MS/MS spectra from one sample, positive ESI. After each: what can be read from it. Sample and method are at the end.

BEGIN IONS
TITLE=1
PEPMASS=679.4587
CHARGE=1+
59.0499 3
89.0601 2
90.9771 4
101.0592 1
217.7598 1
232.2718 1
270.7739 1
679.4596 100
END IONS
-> Ion formula probably C33H68NaO12+. Another ion of the same compound would help confirm this. It comes off at 42.2 min.

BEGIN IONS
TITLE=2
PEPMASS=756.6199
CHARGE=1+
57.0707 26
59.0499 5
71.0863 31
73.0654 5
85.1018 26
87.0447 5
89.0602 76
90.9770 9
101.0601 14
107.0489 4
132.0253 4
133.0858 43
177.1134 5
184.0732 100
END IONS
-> By mass alone: 101.0601 C5H9O2+, 89.0602 C4H9O2+, 85.1018 C6H13+, 71.0863 C5H11+. It comes off at 42.1 min.

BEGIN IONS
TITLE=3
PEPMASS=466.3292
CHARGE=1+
57.0706 8 C4H9+
59.0499 13 C3H7O+
89.0602 12
90.9772 9
101.0602 52 C5H9O2+
155.0105 4 C3H8O5P+
254.2475 20
285.2903 9
294.3154 100 C20H40N+
295.3195 11
312.3258 32
392.2934 8 C20H43NO4P+
448.3165 9
466.3274 6 C23H49NO6P+ (precursor)
END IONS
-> Likely formula C23H48NO6P ([M+H]+, ion C23H49NO6P+). Class: Glycerophospholipids. Estimated probability 0.95. It comes off at 42.3 min.

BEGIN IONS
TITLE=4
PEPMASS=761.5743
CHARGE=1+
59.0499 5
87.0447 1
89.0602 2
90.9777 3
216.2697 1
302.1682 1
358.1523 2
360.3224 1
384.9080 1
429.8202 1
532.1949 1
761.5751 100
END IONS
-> Ion formula probably C40H82NaO11+. Another ion of the same compound would help confirm this. It comes off at 42.0 min.

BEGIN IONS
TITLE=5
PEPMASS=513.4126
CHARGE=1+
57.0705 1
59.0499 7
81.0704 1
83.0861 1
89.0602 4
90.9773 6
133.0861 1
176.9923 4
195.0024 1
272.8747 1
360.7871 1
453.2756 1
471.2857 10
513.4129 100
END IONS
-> By mass alone: 133.0861 C6H13O3+, 89.0602 C4H9O2+, 83.0861 C6H11+, 81.0704 C6H9+, 57.0705 C4H9+. It comes off at 41.7 min.

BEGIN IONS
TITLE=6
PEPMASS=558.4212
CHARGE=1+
57.0343 11 C3H5O+
59.0500 100 C3H7O+
69.0706 5 C5H9+
81.0704 3
89.0601 4
95.0860 11 C7H11+
115.0754 5 C6H11O2+
117.0914 30 C6H13O2+
222.9348 5
251.9621 4
373.2078 9 C15H33O10+
401.2240 9
403.2202 4
497.2017 4
END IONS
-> [M+NH4]+ of C27H56O10; best candidate, uncertain: PPG (9), CC(O)COC(C)COC(C)COC(C)COC(C)COC(C)COC(C)COC(C)COC(C)CO. Class: Organooxygen compounds. Estimated probability 0.56. It comes off at 41.8 min.
Structure candidates for C27H56O10 [M+NH4]+, most likely first: PPG (9), CC(O)COC(C)COC(C)COC(C)COC(C)COC(C)COC(C)COC(C)COC(C)CO (0.56) | other (0.44)

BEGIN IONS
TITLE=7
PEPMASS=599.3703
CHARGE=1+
57.0342 10 C3H5O+
59.0499 100 C3H7O+
81.0705 4
87.0444 3
89.0602 22
90.9770 12
101.0601 22 C5H9O2+
117.0914 24 C6H13O2+
133.0862 4
139.0159 3
418.2639 4
493.2019 3
END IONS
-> Likely formula C34H56O6 ([M+K]+, ion C34H56KO6+). Class: Steroids and steroid derivatives. Another ion of the same compound would help confirm this. Estimated probability 0.89. It comes off at 42.0 min.

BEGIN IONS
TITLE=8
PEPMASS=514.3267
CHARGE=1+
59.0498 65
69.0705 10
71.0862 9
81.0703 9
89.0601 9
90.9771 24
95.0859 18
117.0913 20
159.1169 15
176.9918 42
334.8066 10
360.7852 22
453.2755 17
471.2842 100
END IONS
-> The ion is C25H50NNaO6P+. It comes off at 42.2 min.

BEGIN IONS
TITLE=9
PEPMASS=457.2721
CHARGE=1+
57.0706 11 C4H9+
59.0500 42 C3H7O+
69.0703 4 C5H9+
71.0860 4 C5H11+
81.0703 4 C6H9+
83.0861 5 C6H11+
89.0601 13
90.9770 15
95.0858 5 C7H11+
101.0603 4 C5H9O2+
117.0912 14 C6H13O2+
129.0523 46
294.8631 3
457.2781 100 C26H42KO4+ (precursor)
END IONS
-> Likely formula C26H42O4 ([M+K]+, ion C26H42KO4+). Another ion of the same compound would help confirm this. Estimated probability 0.74. It comes off at 41.8 min.

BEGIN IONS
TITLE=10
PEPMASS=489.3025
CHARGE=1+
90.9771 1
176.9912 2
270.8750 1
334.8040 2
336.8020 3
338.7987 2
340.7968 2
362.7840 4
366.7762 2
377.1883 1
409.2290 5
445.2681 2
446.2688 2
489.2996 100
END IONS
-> Not annotated. It comes off at 42.0 min.

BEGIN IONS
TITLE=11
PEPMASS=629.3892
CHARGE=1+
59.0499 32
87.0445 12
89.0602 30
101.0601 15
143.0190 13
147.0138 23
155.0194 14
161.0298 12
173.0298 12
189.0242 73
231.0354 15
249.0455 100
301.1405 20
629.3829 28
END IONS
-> By mass alone: 101.0601 C5H9O2+, 89.0602 C4H9O2+, 87.0445 C4H7O2+. It comes off at 41.9 min.

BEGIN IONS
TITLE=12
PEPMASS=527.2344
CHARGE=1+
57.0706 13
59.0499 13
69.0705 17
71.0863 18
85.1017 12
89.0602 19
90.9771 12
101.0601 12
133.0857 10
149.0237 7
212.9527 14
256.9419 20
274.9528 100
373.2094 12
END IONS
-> By mass alone: 101.0601 C5H9O2+, 89.0602 C4H9O2+, 85.1017 C6H13+, 71.0863 C5H11+, 69.0705 C5H9+, 59.0499 C3H7O+. It comes off at 41.7 min.

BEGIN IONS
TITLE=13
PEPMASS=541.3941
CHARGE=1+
57.0341 10 C3H5O+
57.0706 8 C4H9+
59.0499 100 C3H7O+
71.0861 9 C5H11+
85.1016 4
87.0446 6 C4H7O2+
89.0603 23 C4H9O2+
90.9772 8
101.0601 27 C5H9O2+
115.0757 3
117.0912 18 C6H13O2+
133.0857 16 C6H13O3+
274.9526 10
368.7776 4
END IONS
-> [M+H]+ of C27H56O10; best candidate, uncertain: PPG (9), CC(O)COC(C)COC(C)COC(C)COC(C)COC(C)COC(C)COC(C)COC(C)CO. Class: Organooxygen compounds. Estimated probability 0.62. It comes off at 41.8 min.
Structure candidates for C27H56O10 [M+H]+, most likely first: PPG (9), CC(O)COC(C)COC(C)COC(C)COC(C)COC(C)COC(C)COC(C)COC(C)CO (0.62) | other (0.38)

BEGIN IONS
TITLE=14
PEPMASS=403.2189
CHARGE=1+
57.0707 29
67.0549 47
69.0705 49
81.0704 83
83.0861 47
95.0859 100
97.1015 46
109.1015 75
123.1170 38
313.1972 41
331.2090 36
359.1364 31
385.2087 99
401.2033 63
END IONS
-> Mass differences fit H2O to 385.2087. Formula candidates: C17H31N4O7+, score 0.63. Top candidate: [M+H]+ of C17H30N4O7. Assuming C17H31N4O7+: main product ions: 385.2087 C17H29N4O6+, 123.1170 C9H15+, 109.1015 C8H13+, 97.1015 C7H13+, 95.0859 C7H11+, 83.0861 C6H11+, 81.0704 C6H9+, 69.0705 C5H9+, 67.0549 C5H7+, 57.0707 C4H9+. It comes off at 41.9 min.

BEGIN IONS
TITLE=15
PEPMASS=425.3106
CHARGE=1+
57.0343 8 C3H5O+
57.0708 5 C4H9+
59.0500 100 C3H7O+
71.0863 3
89.0603 4
101.0601 17 C5H9O2+
117.0913 20 C6H13O2+
266.2488 4
365.1937 7
411.2579 14
END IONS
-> Likely PPG (7), CC(O)COC(C)COC(C)COC(C)COC(C)COC(C)COC(C)CO or a close isomer (C21H44O8, [M+H]+). Class: Organooxygen compounds. Estimated probability 0.85. It comes off at 41.8 min.
Structure candidates for C21H44O8 [M+H]+, most likely first: PPG (7), CC(O)COC(C)COC(C)COC(C)COC(C)COC(C)COC(C)CO (0.33) | CC(O)COCC(C)OCC(C)OCC(C)OCC(C)OCC(C)OCC(C)O (0.06) | other (0.61)

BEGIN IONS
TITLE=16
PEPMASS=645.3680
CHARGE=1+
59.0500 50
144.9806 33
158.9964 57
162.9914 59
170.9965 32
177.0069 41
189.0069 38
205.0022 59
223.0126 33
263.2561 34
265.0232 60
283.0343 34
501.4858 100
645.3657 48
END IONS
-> Not annotated. It comes off at 41.9 min.

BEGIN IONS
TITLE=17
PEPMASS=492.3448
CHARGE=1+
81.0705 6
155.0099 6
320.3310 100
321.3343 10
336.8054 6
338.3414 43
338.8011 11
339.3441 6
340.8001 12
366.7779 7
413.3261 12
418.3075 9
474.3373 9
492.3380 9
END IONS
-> The ion is C25H51NO6P+. It comes off at 41.9 min.

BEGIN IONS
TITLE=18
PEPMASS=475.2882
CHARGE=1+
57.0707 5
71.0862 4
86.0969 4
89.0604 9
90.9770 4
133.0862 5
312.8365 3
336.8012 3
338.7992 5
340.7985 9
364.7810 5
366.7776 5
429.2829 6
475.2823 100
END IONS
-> By mass alone: 133.0862 C6H13O3+, 89.0604 C4H9O2+, 86.0969 C5H12N+, 71.0862 C5H11+. It comes off at 41.7 min.

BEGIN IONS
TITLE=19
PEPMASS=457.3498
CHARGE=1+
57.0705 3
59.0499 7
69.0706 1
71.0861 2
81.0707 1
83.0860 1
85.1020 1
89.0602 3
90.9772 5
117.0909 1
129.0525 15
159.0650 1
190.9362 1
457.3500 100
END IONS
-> By mass alone: 117.0909 C6H13O2+, 89.0602 C4H9O2+, 85.1020 C6H13+, 83.0860 C6H11+, 81.0707 C6H9+, 71.0861 C5H11+, 69.0706 C5H9+, 57.0705 C4H9+. It comes off at 41.8 min.

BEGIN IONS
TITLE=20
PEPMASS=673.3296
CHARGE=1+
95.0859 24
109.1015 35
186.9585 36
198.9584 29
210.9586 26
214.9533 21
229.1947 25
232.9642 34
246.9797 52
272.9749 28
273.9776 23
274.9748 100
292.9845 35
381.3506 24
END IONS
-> By mass alone: 109.1015 C8H13+, 95.0859 C7H11+. It comes off at 41.9 min.

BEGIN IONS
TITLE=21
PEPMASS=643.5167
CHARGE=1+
59.0499 10 C3H7O+
67.0549 6 C5H7+
81.0705 6 C6H9+
89.0605 5
95.0862 7 C7H11+
109.1017 4 C8H13+
126.0318 4 C2H9NO3P+
256.2649 4 C16H34NO+
262.2527 54
280.2631 17
500.4828 100 C34H62NO+
501.4860 13
518.4926 22
519.4957 5
END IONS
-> Tentatively CCCCCCCCCC=CCCC=CC(O)C(COP(=O)(O)CCN)NC(=O)CCCCCCCCCCCCCCC or a related isomer (C36H71N2O5P, [M+H]+). Class: Sphingolipids. Estimated probability 0.52. It comes off at 42.2 min.
Structure candidates for C36H71N2O5P [M+H]+, most likely first: CCCCCCCCCC=CCCC=CC(O)C(COP(=O)(O)CCN)NC(=O)CCCCCCCCCCCCCCC (0.38) | other (0.62)

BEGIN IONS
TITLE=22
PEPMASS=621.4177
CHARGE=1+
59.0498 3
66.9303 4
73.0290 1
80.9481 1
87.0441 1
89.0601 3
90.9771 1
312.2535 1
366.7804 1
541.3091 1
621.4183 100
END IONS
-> The ion is C30H62NaO11+. Another ion of the same compound would help confirm this. It comes off at 41.8 min.

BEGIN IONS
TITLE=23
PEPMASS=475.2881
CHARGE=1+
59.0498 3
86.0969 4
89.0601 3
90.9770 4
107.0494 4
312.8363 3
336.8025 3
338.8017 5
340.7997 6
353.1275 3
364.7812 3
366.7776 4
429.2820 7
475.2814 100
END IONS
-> By mass alone: 107.0494 C7H7O+, 89.0601 C4H9O2+, 86.0969 C5H12N+, 59.0498 C3H7O+. It comes off at 42.1 min.

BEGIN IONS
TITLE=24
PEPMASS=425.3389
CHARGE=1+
57.0344 8 C3H5O+
57.0707 6 C4H9+
59.0500 100 C3H7O+
69.0707 3
71.0863 4 C5H11+
89.0603 3
101.0600 15 C5H9O2+
117.0912 22 C6H13O2+
266.2472 4
274.9044 3
345.1778 5
365.1927 8
411.2594 14
425.3380 46 C27H46NaO2+ (precursor)
END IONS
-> Ion formula probably C27H46NaO2+. Another ion of the same compound would help confirm this. Estimated probability 0.58. It comes off at 41.9 min.

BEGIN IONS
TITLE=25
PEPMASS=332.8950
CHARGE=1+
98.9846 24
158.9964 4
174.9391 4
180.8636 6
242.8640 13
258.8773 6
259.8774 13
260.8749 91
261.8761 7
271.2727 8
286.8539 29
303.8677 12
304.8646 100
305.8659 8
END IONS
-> Reads as inorganic or metal-containing ion. Estimated probability 0.80. It comes off at 41.9 min.

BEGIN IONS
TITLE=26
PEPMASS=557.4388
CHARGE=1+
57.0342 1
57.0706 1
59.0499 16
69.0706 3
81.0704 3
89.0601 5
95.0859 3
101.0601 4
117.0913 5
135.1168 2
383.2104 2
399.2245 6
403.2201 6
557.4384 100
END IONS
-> By mass alone: 135.1168 C10H15+, 117.0913 C6H13O2+, 101.0601 C5H9O2+, 95.0859 C7H11+, 89.0601 C4H9O2+, 81.0704 C6H9+, 69.0706 C5H9+, 57.0342 C3H5O+. It comes off at 41.7 min.

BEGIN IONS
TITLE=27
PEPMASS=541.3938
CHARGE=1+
57.0342 7 C3H5O+
59.0500 100 C3H7O+
85.1016 3
89.0600 12 C4H9O2+
90.9771 10
101.0602 18 C5H9O2+
115.0754 4
117.0912 22 C6H13O2+
274.9540 10
END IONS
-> [M+H]+ of C27H56O10; best candidate, uncertain: PPG (9), CC(O)COC(C)COC(C)COC(C)COC(C)COC(C)COC(C)COC(C)COC(C)CO. Class: Organooxygen compounds. Estimated probability 0.62. It comes off at 42.2 min.
Structure candidates for C27H56O10 [M+H]+, most likely first: PPG (9), CC(O)COC(C)COC(C)COC(C)COC(C)COC(C)COC(C)COC(C)COC(C)CO (0.62) | other (0.38)

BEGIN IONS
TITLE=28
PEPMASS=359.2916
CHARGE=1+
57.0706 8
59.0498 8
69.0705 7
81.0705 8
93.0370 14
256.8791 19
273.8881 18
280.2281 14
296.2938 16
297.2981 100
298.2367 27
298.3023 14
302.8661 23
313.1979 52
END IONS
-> The ion is C22H40NaO2+. Another ion of the same compound would help confirm this. It comes off at 41.9 min.

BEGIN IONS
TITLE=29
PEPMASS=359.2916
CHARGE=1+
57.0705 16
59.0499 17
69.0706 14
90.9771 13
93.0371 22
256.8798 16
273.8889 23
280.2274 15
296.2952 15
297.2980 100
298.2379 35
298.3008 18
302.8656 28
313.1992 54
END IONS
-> The ion is C22H40NaO2+. Another ion of the same compound would help confirm this. It comes off at 42.3 min.

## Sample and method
Species: Vulcanidas insolatus
MS platform: Q Exactive
Preparation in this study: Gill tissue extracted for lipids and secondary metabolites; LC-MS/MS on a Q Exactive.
Material: gill tissue
Study: Bathymodiolus comp
